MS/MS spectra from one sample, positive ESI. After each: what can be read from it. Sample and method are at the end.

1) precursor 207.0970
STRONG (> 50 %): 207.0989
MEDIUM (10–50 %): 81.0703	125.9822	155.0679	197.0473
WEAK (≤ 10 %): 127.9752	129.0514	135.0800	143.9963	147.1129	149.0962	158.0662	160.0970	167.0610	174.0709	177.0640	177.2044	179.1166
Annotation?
The ion is C10H16NaO3+. Another ion of the same compound would help confirm this. Retention time: 3.3 min.

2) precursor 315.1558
STRONG (> 50 %): 107.0483 [C7H7O+]
MEDIUM (10–50 %): 108.0516	133.0640 [C9H9O+ (loss of C10H14O3)]	134.0667	149.0554	177.0887 [C11H13O2+ (loss of C8H10O2)]	191.1068 [C12H15O2+ (loss of C7H8O2)]	213.1456	313.1669
WEAK (≤ 10 %): 165.1068	173.0616	185.0938 [C13H13O+ (loss of C6H10O3)]	205.1575	221.0938 [C16H13O+ (loss of C3H10O3)]	273.0153	279.1337	286.1222	297.2057
What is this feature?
Best ion formula, uncertain: C19H23O4+. This scan alone may not settle the call. (p = 0.81). Retention time: 3.3 min.
Structure candidates for C19H22O4 [M+H]+, most likely first: Platyphyllonol, O=C(CCc1ccc(O)cc1)CC(O)CCc1ccc(O)cc1, p=0.10; none of these, p=0.90

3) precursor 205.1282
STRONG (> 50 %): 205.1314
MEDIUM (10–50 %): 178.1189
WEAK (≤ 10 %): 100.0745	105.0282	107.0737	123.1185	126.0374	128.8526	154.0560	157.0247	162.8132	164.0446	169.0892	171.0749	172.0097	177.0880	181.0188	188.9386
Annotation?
Best ion formula, uncertain: C10H18N2NaO+. Another ion of the same compound would help confirm this. Retention time: 3.3 min.

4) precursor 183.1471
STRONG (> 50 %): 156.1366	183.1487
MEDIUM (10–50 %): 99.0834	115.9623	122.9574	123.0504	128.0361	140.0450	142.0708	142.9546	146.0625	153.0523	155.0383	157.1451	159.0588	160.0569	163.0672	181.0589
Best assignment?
Best ion formula, uncertain: C10H19N2O+. This scan alone may not settle the call. Much of the strong signal is not assigned to this ion. Retention time: 3.3 min.

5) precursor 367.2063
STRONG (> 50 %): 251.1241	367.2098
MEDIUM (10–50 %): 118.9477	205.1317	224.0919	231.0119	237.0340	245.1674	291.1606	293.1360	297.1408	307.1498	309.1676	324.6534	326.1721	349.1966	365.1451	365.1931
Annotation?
Best ion formula, uncertain: C18H32NaO6+. Another ion of the same compound would help confirm this. Retention time: 3.4 min.

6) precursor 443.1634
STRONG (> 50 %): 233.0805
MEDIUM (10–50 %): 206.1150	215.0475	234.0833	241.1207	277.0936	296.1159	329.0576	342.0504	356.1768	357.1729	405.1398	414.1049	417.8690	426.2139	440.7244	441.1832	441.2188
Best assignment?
Best ion formula, uncertain: C22H28NaO8+. Another ion of the same compound would help confirm this. Much of the strong signal is not assigned to this ion. Retention time: 3.4 min.

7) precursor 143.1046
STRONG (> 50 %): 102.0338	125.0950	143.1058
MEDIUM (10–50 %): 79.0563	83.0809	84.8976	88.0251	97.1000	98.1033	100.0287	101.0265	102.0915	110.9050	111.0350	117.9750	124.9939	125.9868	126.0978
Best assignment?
The ion is C8H15O2+. This scan alone may not settle the call. Much of the strong signal is not assigned to this ion. Retention time: 3.4 min.

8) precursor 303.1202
STRONG (> 50 %): 137.0591 [C8H9O2+ (loss of C7H11NaO3)]
MEDIUM (10–50 %): 138.0608	253.0828
WEAK (≤ 10 %): 85.0663 [C5H9O+]	96.0853	108.0914	114.0861	183.0811 [C13H11O+ (loss of C2H9NaO4)]	192.0812	199.0726 [C11H12NaO2+ (loss of C4H8O3)]	207.1074	213.0903	227.0238	227.1292 [C12H19O4+ (loss of C3HNaO)]	241.0794	267.1669	273.1280	283.1550
Which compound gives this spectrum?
Best ion formula, uncertain: C15H20NaO5+. (p = 0.59). Retention time: 3.6 min.

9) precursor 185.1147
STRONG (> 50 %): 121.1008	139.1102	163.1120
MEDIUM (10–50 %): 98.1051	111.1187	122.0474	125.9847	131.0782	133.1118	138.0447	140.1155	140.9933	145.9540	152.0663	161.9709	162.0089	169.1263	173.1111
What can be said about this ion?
Best ion formula, uncertain: C10H17O3+. This scan alone may not settle the call. Much of the strong signal is not assigned to this ion. Retention time: 3.6 min.

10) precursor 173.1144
STRONG (> 50 %): 155.1053 [C9H15O2+ (loss of H2O)]
MEDIUM (10–50 %): 81.0703 [C6H9+ (loss of C3H8O3)]	95.0842 [C7H11+ (loss of C2H6O3)]	106.0340	109.0244	111.0788 [C7H11O+ (loss of C2H6O2)]	113.0601 [C6H9O2+ (loss of C3H8O)]	113.0963 [C7H13O+ (loss of C2H4O2)]	124.9892	129.0219	129.0626	132.0025	133.0245	137.0958 [C9H13O+ (loss of 2 H2O)]	138.0944	150.0124	156.1083
WEAK (≤ 10 %): 85.0644 [C5H9O+ (loss of C4H8O2)]
What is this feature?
Best ion formula, uncertain: C9H17O3+. This scan alone may not settle the call. (p = 0.79). Retention time: 3.6 min.

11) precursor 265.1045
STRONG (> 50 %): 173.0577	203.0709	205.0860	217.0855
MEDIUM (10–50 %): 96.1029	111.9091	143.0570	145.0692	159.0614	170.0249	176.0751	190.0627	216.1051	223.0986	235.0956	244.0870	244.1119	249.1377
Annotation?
The ion is C14H17O5+. This scan alone may not settle the call. Much of the strong signal is not assigned to this ion. Retention time: 3.7 min.

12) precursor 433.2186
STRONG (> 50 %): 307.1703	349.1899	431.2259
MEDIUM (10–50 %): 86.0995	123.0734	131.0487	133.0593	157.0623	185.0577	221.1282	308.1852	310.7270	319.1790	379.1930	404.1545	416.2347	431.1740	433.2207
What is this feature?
The ion is C24H33O7+. This scan alone may not settle the call. Much of the strong signal is not assigned to this ion. Retention time: 3.7 min.

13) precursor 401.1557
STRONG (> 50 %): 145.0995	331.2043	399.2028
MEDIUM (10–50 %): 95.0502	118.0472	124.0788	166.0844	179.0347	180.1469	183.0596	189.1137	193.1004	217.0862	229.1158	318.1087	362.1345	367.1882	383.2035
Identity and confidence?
Best ion formula, uncertain: C22H25O7+. This scan alone may not settle the call. Much of the strong signal is not assigned to this ion. Retention time: 3.7 min.

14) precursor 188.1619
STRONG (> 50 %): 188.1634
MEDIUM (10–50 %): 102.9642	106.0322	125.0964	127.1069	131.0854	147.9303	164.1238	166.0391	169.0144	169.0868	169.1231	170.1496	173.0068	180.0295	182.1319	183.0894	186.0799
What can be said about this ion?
Best ion formula, uncertain: C10H22NO2+. This scan alone may not settle the call. Much of the strong signal is not assigned to this ion. Retention time: 3.7 min.

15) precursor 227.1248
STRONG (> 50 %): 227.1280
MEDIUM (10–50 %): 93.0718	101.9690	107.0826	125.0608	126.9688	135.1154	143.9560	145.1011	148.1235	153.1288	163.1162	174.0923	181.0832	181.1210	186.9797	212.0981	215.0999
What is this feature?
The ion is C12H19O4+. This scan alone may not settle the call. Much of the strong signal is not assigned to this ion. Retention time: 3.8 min.

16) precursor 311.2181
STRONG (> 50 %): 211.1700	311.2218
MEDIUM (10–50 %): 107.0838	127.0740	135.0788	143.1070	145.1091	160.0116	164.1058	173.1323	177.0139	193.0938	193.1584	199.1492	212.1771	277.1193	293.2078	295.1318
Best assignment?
Best ion formula, uncertain: C18H31O4+. This scan alone may not settle the call. Much of the strong signal is not assigned to this ion. Retention time: 3.8 min.

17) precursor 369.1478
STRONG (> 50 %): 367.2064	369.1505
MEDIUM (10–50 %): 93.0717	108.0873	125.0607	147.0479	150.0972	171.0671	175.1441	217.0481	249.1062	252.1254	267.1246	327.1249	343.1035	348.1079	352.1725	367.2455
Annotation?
Best ion formula, uncertain: C16H26NaO8+. Another ion of the same compound would help confirm this. Much of the strong signal is not assigned to this ion. Retention time: 3.8 min.

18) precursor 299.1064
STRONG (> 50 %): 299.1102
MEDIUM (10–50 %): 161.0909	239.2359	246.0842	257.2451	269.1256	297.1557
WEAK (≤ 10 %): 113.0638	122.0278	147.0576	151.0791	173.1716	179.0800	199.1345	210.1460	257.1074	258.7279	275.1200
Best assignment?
Best ion formula, uncertain: C12H20NaO7+. Another ion of the same compound would help confirm this. Retention time: 3.8 min.

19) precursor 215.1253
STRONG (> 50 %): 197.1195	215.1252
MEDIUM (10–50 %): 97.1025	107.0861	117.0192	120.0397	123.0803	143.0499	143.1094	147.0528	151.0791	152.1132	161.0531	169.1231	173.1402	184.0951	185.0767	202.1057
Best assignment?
Best ion formula, uncertain: C11H19O4+. This scan alone may not settle the call. Much of the strong signal is not assigned to this ion. Retention time: 3.9 min.

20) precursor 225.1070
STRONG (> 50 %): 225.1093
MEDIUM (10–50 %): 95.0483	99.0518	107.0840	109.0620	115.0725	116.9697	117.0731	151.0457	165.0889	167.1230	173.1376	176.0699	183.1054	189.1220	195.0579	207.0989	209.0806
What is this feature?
Best ion formula, uncertain: C10H18NaO4+. Another ion of the same compound would help confirm this. Much of the strong signal is not assigned to this ion. Retention time: 3.9 min.

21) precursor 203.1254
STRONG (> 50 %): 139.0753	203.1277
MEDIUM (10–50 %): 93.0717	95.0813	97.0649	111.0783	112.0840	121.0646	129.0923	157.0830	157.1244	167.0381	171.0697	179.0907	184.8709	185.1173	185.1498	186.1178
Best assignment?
Best ion formula, uncertain: C10H19O4+. This scan alone may not settle the call. Retention time: 3.9 min.

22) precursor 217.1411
STRONG (> 50 %): 199.1334 [C11H19O3+ (loss of H2O)]	217.1413 [C11H21O4+ (precursor)]
MEDIUM (10–50 %): 93.0697 [C7H9+ (loss of C4H12O4)]	97.1005 [C7H13+ (loss of C4H8O4)]	99.0855	101.0565	109.1161	111.0245	111.0791 [C7H11O+ (loss of C4H10O3)]	111.1147	131.9984	135.1160 [C10H15+ (loss of CH6O4)]	153.1268 [C10H17O+ (loss of CH2O2 + H2O)]	154.1302	175.0099	186.0961	196.0905	201.1279
Which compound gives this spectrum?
Tentatively Undecanedioic acid, O=C(O)CCCCCCCCCC(=O)O (C11H20O4, [M+H]+). (p = 0.58). Retention time: 4.0 min.
Structure candidates for C11H20O4 [M+H]+, most likely first: Undecanedioic acid, O=C(O)CCCCCCCCCC(=O)O, p=0.58; none of these, p=0.42

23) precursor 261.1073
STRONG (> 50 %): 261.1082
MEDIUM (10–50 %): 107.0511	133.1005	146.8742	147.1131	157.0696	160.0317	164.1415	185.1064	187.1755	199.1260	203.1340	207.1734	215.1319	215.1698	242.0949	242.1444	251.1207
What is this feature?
Best ion formula, uncertain: C13H18NaO4+. Another ion of the same compound would help confirm this. Much of the strong signal is not assigned to this ion. Retention time: 4.0 min.

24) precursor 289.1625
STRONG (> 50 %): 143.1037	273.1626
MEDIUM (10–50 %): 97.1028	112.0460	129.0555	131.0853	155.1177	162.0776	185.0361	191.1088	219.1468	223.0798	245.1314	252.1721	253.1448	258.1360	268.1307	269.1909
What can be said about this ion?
Best ion formula, uncertain: C14H25O6+. This scan alone may not settle the call. Much of the strong signal is not assigned to this ion. Retention time: 4.0 min.

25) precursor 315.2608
STRONG (> 50 %): 212.2001 [C13H26NO+ (loss of C4H9NO2)]
MEDIUM (10–50 %): 213.2034	315.2647 [C17H35N2O3+ (precursor)]
WEAK (≤ 10 %): 129.0906	143.0379	149.0574	151.0815	155.1407	157.0770	173.1061	179.1891	222.0851	222.1058	240.7558	243.0520	267.0693	293.1025	313.1622
What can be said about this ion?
Tentatively 2-[3-(decanoylamino)propyl-dimethylazaniumyl]acetate, CCCCCCCCCC(=O)NCCC[N+](C)(C)CC(=O)[O-] (C17H34N2O3, [M+H]+). This scan alone may not settle the call. (p = 0.61). Retention time: 4.0 min.
Structure candidates for C17H34N2O3 [M+H]+, most likely first: 2-[3-(decanoylamino)propyl-dimethylazaniumyl]acetate, CCCCCCCCCC(=O)NCCC[N+](C)(C)CC(=O)[O-], p=0.61; none of these, p=0.39

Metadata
Organism: Homo sapiens
Acquired on: maXis
Study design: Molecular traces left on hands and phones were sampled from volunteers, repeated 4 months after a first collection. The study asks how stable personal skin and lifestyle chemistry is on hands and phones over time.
Sample metadata: time: 4 months after first collection (Time2); material: hand skin swab; method: maXis Impact, ESI positive; extract: ethanol-water (1:1)
Dataset: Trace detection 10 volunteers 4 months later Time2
